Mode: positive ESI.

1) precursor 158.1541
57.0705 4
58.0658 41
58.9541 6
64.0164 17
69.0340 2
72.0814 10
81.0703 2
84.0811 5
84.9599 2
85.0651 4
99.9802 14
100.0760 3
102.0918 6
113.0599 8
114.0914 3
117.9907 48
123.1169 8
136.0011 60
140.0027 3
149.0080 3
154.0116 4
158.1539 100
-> Best ion formula, uncertain: C9H20NO+. It comes off at 44 s.

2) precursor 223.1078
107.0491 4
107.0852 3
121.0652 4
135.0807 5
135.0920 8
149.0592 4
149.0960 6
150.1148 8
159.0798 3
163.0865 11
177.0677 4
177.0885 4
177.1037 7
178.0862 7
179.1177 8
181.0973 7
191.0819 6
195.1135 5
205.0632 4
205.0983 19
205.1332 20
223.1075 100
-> Ion formula C11H15N2O3+; adduct and structure open. It comes off at 93 s.
Fragment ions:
- 107.0491 C7H7O+
- 107.0852 C8H11+
- 121.0652 C8H9O+
- 135.0807 C9H11O+ loss of C2H4N2O2
- 135.0920 C8H11N2+ loss of C3H4O3
- 149.0592 C9H9O2+ loss of C2H6N2O
- 149.0960 C10H13O+ loss of CH2N2O2
- 150.1148 C9H14N2+•
- 163.0865 C9H11N2O+ loss of C2H4O2
- 177.1037 C10H13N2O+ loss of CH2O2
- 178.0862 C10H12NO2+ loss of CH3NO
- 179.1177 C10H15N2O+ loss of CO2
- 181.0973 C9H13N2O2+ loss of C2H2O
- 191.0819 C10H11N2O2+ loss of CH4O
- 195.1135 C10H15N2O2+ loss of CO
- 205.0983 C11H13N2O2+ loss of H2O
- 223.1075 C11H15N2O3+ precursor

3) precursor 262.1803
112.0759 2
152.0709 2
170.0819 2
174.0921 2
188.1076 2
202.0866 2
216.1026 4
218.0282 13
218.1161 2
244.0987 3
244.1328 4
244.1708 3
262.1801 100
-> Ion C16H24NO2+, likely [M+H]+ of C16H23NO2; structure open. It comes off at 117 s.

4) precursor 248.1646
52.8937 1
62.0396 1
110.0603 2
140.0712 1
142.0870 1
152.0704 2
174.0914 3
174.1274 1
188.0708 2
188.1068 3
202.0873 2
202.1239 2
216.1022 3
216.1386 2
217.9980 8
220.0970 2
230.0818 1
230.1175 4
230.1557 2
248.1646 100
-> Ion C15H22NO2+, likely [M+H]+ of C15H21NO2; structure open. It comes off at 148 s.

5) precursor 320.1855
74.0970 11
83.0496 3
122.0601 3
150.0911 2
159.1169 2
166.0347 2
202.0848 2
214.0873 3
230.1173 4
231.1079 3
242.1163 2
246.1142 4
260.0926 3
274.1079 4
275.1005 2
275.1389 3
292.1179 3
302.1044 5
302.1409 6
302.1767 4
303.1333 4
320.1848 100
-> Ion C18H26NO4+, likely [M+H]+ of C18H25NO4; structure open. It comes off at 153 s.

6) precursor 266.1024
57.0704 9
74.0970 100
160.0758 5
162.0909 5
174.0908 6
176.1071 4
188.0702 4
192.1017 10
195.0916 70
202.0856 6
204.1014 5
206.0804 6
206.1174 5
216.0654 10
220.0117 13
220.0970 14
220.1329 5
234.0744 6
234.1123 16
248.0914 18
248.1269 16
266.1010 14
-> Best ion formula, uncertain: C13H16NO5+. It comes off at 153 s.

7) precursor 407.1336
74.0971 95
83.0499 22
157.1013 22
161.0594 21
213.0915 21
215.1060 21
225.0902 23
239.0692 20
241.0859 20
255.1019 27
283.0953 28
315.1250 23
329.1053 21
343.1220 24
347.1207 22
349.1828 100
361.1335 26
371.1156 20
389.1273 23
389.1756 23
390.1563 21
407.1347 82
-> Best ion formula, uncertain: C20H23O9+. It comes off at 175 s.

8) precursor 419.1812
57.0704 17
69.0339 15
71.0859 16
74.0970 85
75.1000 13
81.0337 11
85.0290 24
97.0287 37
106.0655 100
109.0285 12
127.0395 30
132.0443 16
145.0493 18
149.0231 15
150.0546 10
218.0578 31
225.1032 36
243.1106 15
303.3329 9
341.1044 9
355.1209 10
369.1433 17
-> Ion C21H27N2O7+, likely [M+H]+ of C21H26N2O7; structure open. Class: Benzene and substituted derivatives. It comes off at 197 s.
Fragment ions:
- 57.0704 C4H9+
- 69.0339 C4H5O+
- 71.0859 C5H11+
- 74.0970 C4H12N+
- 81.0337 C5H5O+
- 85.0290 C4H5O2+
- 97.0287 C5H5O2+
- 106.0655 C7H8N+
- 109.0285 C6H5O2+
- 127.0395 C6H7O3+
- 132.0443 C8H6NO+
- 145.0493 C6H9O4+
- 149.0231 C8H5O3+
- 150.0546 C8H8NO2+
- 218.0578 C12H10O4+•
- 225.1032 C14H13N2O+
- 243.1106 C11H17NO5+•

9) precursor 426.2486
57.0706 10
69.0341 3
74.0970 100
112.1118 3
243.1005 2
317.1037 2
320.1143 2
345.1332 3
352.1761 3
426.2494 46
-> Candidate ion formulas, none certain: C22H36NO7+, score 0.84. Top candidate: [M+H]+ of C22H35NO7. If C22H36NO7+: assigned ions: 74.0970 C4H12N+, 57.0706 C4H9+. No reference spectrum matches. It comes off at 214 s.

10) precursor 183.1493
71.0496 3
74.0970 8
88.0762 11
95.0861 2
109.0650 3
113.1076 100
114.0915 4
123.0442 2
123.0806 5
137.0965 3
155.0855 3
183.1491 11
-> Ion C10H19N2O+, likely [M+H]+ of C10H18N2O; structure open. It comes off at 233 s.
Fragment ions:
- 74.0970 C4H12N+
- 88.0762 C4H10NO+ loss of C6H9N
- 113.1076 C6H13N2+ loss of C4H6O
- 123.0806 C8H11O+ loss of C2H8N2
- 183.1491 C10H19N2O+ precursor

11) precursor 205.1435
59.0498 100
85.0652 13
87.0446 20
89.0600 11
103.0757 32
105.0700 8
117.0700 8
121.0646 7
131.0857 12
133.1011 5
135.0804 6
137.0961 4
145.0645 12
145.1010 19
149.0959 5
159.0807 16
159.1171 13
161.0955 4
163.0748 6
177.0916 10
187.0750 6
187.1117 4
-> Ion formula C10H21O4+; adduct and structure open. It comes off at 239 s.
Structure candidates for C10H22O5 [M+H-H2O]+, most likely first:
- 0.30 Tetraglyme, COCCOCCOCCOCCOC
- 0.70 something else
Fragment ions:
- 59.0498 C3H7O+
- 85.0652 C5H9O+
- 87.0446 C4H7O2+
- 89.0600 C4H9O2+
- 103.0757 C5H11O2+
- 105.0700 C8H9+
- 117.0700 C9H9+ loss of CH12O4
- 121.0646 C8H9O+ loss of C2H12O3
- 133.1011 C10H13+ loss of H8O4
- 135.0804 C9H11O+ loss of CH10O3
- 137.0961 C9H13O+ loss of CH8O3

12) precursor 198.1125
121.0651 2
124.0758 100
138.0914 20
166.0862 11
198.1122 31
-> Ion C10H16NO3+, likely [M+H]+ of C10H15NO3; structure open. It comes off at 252 s.
Fragment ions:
- 124.0758 C7H10NO+ loss of C3H6O2
- 138.0914 C8H12NO+ loss of C2H4O2
- 166.0862 C9H12NO2+ loss of CH4O
- 198.1122 C10H16NO3+ precursor

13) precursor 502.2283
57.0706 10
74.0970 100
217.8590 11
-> By mass alone: 74.0970 C4H12N+. Candidate ion formulas, none certain: C23H36NO11+, score 0.31. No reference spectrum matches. It comes off at 256 s.

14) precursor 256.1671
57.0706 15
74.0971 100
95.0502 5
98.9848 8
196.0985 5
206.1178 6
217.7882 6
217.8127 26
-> Best ion formula, uncertain: C17H22NO+. It comes off at 275 s.
Fragment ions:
- 57.0706 C4H9+
- 74.0971 C4H12N+
- 95.0502 C6H7O+

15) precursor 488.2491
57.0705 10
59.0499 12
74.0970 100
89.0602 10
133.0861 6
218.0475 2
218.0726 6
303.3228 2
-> By mass alone: 133.0861 C6H13O3+, 89.0602 C4H9O2+, 74.0970 C4H12N+, 57.0705 C4H9+. Formula: undetermined. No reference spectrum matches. It comes off at 293 s.

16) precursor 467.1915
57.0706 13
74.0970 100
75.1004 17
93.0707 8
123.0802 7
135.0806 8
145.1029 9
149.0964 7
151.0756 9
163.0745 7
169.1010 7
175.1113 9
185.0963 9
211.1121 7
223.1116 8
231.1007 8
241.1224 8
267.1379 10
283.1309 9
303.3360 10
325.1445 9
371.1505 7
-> By mass alone: 149.0964 C10H13O+, 135.0806 C9H11O+, 74.0970 C4H12N+. Formula: undetermined. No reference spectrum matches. It comes off at 315 s.

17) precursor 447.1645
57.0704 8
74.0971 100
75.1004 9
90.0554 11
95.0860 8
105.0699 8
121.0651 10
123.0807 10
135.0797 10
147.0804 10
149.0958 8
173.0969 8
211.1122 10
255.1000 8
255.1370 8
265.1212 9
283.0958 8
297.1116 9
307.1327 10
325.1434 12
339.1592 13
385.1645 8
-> By mass alone: 123.0807 C8H11O+, 121.0651 C8H9O+, 105.0699 C8H9+, 95.0860 C7H11+, 90.0554 C3H8NO2+, 74.0971 C4H12N+, 57.0704 C4H9+. Formula: undetermined. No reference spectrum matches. It comes off at 322 s.

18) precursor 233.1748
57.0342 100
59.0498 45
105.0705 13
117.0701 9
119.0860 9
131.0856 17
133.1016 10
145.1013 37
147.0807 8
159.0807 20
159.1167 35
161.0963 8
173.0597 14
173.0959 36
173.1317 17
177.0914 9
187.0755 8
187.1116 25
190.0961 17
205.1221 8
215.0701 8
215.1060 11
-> Best ion formula, uncertain: C12H25O4+. It comes off at 322 s.
Fragment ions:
- 57.0342 C3H5O+
- 59.0498 C3H7O+
- 105.0705 C8H9+
- 117.0701 C9H9+
- 119.0860 C9H11+
- 131.0856 C10H11+
- 133.1016 C10H13+
- 145.1013 C11H13+ loss of CH12O4

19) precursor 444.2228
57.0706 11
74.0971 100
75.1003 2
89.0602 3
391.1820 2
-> By mass alone: 74.0971 C4H12N+. Candidate ion formulas, none certain: C21H34NO9+, score 0.69. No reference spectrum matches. It comes off at 324 s.

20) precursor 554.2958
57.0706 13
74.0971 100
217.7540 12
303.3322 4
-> By mass alone: 74.0971 C4H12N+. Candidate ion formulas, none certain: C28H44NO10+, score 0.37. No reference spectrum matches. It comes off at 352 s.

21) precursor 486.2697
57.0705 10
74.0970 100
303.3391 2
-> By mass alone: 74.0970 C4H12N+, 57.0705 C4H9+. Candidate ion formulas, none certain: C24H40NO9+, score 0.70. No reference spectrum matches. It comes off at 357 s.

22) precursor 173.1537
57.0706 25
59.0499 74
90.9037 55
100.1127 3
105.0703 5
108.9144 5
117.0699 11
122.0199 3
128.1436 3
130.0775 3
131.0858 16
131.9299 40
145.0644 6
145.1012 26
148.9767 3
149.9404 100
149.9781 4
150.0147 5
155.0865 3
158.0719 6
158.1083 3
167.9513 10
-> Ion formula C10H21O2+; adduct and structure open. This ion alone may not settle the call. Some main peaks are unassigned, so the spectrum may be mixed. It comes off at 358 s.

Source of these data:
Source given for the study: environmental samples
Acquired on: Q Exactive
Material: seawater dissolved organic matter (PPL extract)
Setting: CTD cast seawater
Method: LC-MS/MS positive mode, Q Exactive
Project: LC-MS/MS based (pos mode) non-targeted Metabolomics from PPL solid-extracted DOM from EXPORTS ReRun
Keywords: dom, EXPORTS, Marine Metabolomics
